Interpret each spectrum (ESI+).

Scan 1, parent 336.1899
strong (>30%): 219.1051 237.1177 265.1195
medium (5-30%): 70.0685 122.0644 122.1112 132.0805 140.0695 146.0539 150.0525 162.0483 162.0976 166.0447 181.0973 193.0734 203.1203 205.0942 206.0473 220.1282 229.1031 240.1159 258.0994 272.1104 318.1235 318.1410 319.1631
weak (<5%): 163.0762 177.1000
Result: Best ion formula, uncertain: C18H22N7+. The call may need more than this one scan. Retention 213 s.

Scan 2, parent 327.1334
strong (>30%): 107.0496 [C7H7O+] 136.0754 [C8H10NO+] 327.1343 [C18H19N2O4+ (precursor)]
medium (5-30%): 70.0680 77.0397 [C6H5+] 91.0551 [C7H7+] 113.0359 114.0443 119.0499 [C8H7O+] 146.0591 [C9H8NO+] 183.1493 193.0955 211.1439 221.0913 [C11H13N2O3+] 254.1115 264.0945 299.1387 [C17H19N2O3+ loss of CO]
weak (<5%): 98.9853 134.0614 135.0700 138.0556 147.0412 148.0716 152.0585 164.0717 172.0713 225.0971 309.1374
Result: Likely O=C1NC(Cc2ccc(O)cc2)C(=O)NC1Cc1ccc(O)cc1 or a close isomer (C18H18N2O4, [M+H]+). Class: Carboxylic acids and derivatives. Retention 215 s.
Possible structures for C18H18N2O4 [M+H]+ (probability): O=C1NC(Cc2ccc(O)cc2)C(=O)NC1Cc1ccc(O)cc1 (0.76) | other (0.24)

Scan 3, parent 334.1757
strong (>30%): 130.0631 132.0800 [C9H10N+] 178.0871 [C10H12NO2+] 187.0883 271.1444 [C16H19N2O2+ loss of CH5NO2] 317.1519 [C17H21N2O4+ loss of NH3] 334.1762 [C17H24N3O4+ (precursor)]
medium (5-30%): 70.0664 84.0815 [C5H10N+] 103.0513 [C3H7N2O2+] 105.0697 [C8H9+] 115.0509 [C4H7N2O2+] 120.0827 141.1041 159.1008 [C8H15O3+] 160.0813 179.0926 216.0934 231.1498 [C14H19N2O+] 244.0959 [C14H14NO3+ loss of C3H10N2O] 259.1411 288.1585 288.1757 289.1560 [C16H21N2O3+ loss of CH3NO] 298.1516 316.1040 316.1334 316.1546
Result: C17H24N3O4+; most likely C17H23N3O4 as [M+H]+. No structure assigned. Retention 214 s.

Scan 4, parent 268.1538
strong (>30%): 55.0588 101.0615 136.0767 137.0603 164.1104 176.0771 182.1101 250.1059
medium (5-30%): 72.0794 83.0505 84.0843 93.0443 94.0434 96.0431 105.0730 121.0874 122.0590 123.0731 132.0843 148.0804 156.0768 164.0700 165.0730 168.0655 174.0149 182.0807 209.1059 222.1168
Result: C14H22NO4+; most likely C14H21NO4 as [M+H]+. No structure assigned. Retention 209 s.

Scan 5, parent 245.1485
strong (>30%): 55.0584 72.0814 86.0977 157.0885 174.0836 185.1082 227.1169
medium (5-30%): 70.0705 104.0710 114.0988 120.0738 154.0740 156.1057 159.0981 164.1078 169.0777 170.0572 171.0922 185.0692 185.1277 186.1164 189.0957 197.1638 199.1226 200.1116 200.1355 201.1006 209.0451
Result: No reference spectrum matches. Formula: undetermined. Precursor loses C2H4O2 to 185.1277. By mass alone: 104.0710 C4H10NO2+, 72.0814 C4H10N+. Retention 214 s.

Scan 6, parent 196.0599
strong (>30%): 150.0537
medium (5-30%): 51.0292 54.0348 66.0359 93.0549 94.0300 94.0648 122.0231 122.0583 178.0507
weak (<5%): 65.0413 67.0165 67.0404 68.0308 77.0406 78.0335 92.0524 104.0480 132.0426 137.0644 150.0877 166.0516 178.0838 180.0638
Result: Best ion formula, uncertain: C9H10NO4+. The call may need more than this one scan. Retention 215 s.

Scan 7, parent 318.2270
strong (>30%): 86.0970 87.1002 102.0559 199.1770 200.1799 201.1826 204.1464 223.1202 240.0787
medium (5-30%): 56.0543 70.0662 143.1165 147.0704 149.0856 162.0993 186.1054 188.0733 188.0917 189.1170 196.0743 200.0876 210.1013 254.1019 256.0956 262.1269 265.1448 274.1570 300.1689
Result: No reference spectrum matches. Formula: undetermined. By mass alone: 102.0559 C4H8NO2+, 86.0970 C5H12N+, 70.0662 C4H8N+. Retention 213 s.

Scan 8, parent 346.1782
strong (>30%): 84.0833 130.0856 [C6H12NO2+] 201.1225 [C9H17N2O3+]
medium (5-30%): 70.0668 72.0823 86.0964 [C5H12N+] 116.0683 118.0828 155.1148 169.1312 176.0844 [C6H14N3OS+] 187.1074 [C8H15N2O3+] 189.1261 197.1327 203.1221 [C9H19N2OS+] 217.1369 [C10H21N2OS+] 229.1150 233.1181 [C14H17O3+] 247.1116 [C10H19N2O3S+ loss of C5H9NO] 328.1578
weak (<5%): 56.0523 135.0957 [C5H15N2S+] 157.1323 183.1064 197.0994 [C11H17OS+] 242.1188 328.0811 328.1144
Result: C15H28N3O4S+; most likely C15H27N3O4S as [M+H]+. No structure assigned. Class: Carboxylic acids and derivatives. This scan alone may not settle the call. Retention 213 s.
Possible structures for C15H27N3O4S [M+H]+ (probability): Pro-Val-Met, CSCCC(NC(=O)C(NC(=O)C1CCCN1)C(C)C)C(=O)O (0.33) | other (0.67)

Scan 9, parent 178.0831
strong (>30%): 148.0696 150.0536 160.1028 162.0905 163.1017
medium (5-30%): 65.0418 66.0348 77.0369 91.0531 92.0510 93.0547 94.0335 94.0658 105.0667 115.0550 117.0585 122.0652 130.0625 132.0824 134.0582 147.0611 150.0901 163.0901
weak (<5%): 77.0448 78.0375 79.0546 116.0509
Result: Best ion formula, uncertain: C8H13NNaO2+. Retention 215 s.

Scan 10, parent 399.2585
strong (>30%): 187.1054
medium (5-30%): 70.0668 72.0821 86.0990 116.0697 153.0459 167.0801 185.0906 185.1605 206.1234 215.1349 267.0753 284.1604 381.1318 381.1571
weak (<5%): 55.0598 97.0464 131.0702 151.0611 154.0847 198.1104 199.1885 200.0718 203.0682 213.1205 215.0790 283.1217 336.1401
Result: C19H35N4O5+; most likely C19H34N4O5 as [M+H]+. No structure assigned. Retention 209 s.

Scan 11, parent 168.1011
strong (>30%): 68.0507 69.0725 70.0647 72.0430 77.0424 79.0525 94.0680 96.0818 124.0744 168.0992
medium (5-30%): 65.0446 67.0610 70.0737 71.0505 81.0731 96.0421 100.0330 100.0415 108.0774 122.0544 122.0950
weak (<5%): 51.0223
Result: C9H14NO2+; most likely C9H13NO2 as [M+H]+. No structure assigned. Retention 210 s.

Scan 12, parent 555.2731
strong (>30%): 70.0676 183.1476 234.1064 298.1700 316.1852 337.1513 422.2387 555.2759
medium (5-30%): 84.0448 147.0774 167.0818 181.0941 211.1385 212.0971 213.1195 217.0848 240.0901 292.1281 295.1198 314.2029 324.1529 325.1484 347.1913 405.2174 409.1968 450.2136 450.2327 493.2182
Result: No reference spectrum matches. Formula: undetermined. By mass alone: 84.0448 C4H6NO+. Retention 210 s.

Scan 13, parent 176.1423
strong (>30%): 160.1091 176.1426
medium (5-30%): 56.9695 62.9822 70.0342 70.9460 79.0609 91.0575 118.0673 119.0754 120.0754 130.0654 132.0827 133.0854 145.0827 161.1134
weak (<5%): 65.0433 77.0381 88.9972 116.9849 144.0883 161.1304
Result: Best ion formula, uncertain: C12H18N+. Some main peaks are unassigned, so the spectrum may be mixed. Retention 207 s.

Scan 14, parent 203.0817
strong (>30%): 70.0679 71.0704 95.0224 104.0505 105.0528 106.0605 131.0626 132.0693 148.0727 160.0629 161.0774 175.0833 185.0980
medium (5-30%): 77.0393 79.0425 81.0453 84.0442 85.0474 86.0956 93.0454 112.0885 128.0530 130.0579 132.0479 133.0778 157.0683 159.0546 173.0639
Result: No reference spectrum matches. Formula: undetermined. By mass alone: 104.0505 C7H6N+, 84.0442 C4H6NO+, 81.0453 C4H5N2+, 77.0393 C6H5+. Retention 208 s.

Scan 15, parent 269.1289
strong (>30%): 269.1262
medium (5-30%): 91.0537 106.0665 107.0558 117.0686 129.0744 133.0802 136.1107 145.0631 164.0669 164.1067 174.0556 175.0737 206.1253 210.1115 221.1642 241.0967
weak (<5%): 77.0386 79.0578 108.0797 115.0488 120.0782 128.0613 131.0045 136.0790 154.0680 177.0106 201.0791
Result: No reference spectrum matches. Formula: undetermined. By mass alone: 91.0537 C7H7+, 77.0386 C6H5+. Retention 208 s.

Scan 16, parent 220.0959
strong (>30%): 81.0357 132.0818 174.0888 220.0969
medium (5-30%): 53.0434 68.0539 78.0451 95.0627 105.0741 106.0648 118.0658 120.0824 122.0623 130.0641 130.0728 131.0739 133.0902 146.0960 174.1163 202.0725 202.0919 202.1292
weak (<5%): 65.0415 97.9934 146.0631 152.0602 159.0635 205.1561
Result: Ion formula C12H14NO3+; adduct and structure open. This scan alone may not settle the call. Retention 208 s.

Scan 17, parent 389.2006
strong (>30%): 72.0831 86.0971 [C5H12N+] 129.1014 [C6H13N2O+] 130.0875 [C6H12NO2+] 173.1273 233.1497 [C10H21N2O4+]
medium (5-30%): 84.0812 [C5H10N+] 144.1024 [C7H14NO2+] 145.1047 152.0705 [C8H10NO2+] 157.0963 [C7H13N2O2+] 157.1115 173.0903 185.0921 [C8H13N2O3+] 189.1246 [C8H17N2O3+] 197.0829 [C11H9N4+] 201.1260 [C12H15N3+•] 215.0995 [C4H15N4O6+] 215.1316 [C14H17NO+•] 231.1671 232.1349 [C14H18NO2+] 268.0034 270.1886 272.1180 326.1780 356.0523 372.0841 389.2014 [C16H29N4O7+ (precursor)]
Result: Best ion formula, uncertain: C16H29N4O7+. This ion alone may not settle the call. Retention 210 s.

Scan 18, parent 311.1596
strong (>30%): 96.0456 [C5H6NO+] 311.1586 [C15H23N2O5+ (precursor)]
medium (5-30%): 56.0523 69.0734 74.0622 84.0473 120.0662 [C4H10NO3+] 293.1587
weak (<5%): 68.0527 102.0557 [C4H8NO2+] 136.0756 [C8H10NO+] 152.0723 160.1100 166.0912 180.0213 195.1124 [C10H15N2O2+] 198.1059 200.1117 207.0341 221.0873 247.0995 249.1546 265.0840 266.1109 267.1332 [C13H19N2O4+ loss of C2H4O] 267.1479 293.1007 293.1309
Result: Best ion formula, uncertain: C15H23N2O5+. Retention 208 s.

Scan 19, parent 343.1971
strong (>30%): 70.0660 [C4H8N+] 86.0972 [C5H12N+] 116.0667 142.1612 166.0859 [C9H12NO2+] 167.0805 [C8H11N2O2+] 183.1118 [C9H15N2O2+] 200.1441 [C14H18N+] 212.0902 [C8H12N4O3+•] 212.1059 213.0965 229.1199 [C10H17N2O4+] 246.1459 [C10H20N3O4+ loss of C5H7NO] 297.1653 343.2018 [C15H27N4O5+ (precursor)]
medium (5-30%): 69.0725 84.0777 144.0847 184.1093 194.0866 207.1031 [C12H15O3+] 211.1306 [C10H17N3O2+•] 227.1060 [C13H13N3O+•] 253.0862 280.1725 309.1473 325.1582 325.1811
Result: Best ion formula, uncertain: C15H27N4O5+. The call may need more than this one scan. Retention 215 s.

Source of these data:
Source given for the study: vinegar
MS platform: Agilent 5977B,  TripleTOF5600
Sample metadata: material: commercial vinegar
Data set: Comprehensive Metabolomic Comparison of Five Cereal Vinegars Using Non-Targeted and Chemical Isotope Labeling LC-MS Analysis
